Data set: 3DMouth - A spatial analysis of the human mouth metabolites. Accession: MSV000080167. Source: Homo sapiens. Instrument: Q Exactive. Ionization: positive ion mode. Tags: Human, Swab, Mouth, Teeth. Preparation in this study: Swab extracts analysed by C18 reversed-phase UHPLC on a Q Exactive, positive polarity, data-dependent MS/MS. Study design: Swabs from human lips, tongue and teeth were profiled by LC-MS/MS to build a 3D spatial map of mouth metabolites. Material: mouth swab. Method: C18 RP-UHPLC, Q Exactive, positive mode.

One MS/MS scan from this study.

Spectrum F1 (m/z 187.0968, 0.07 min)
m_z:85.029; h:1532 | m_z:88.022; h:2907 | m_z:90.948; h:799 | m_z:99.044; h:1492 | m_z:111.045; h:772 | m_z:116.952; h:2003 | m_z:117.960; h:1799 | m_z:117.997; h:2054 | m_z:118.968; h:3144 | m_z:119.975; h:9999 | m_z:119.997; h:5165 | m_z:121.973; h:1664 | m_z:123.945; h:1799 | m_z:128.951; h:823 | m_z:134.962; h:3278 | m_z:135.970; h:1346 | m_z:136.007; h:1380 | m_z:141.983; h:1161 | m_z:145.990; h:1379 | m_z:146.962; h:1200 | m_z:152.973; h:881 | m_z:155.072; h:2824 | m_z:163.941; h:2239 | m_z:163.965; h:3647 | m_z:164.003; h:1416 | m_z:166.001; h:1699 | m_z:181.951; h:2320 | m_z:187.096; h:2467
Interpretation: Ion formula probably C9H15O4+. A better scan would help confirm this. Some main peaks are unassigned, so the spectrum may be mixed.
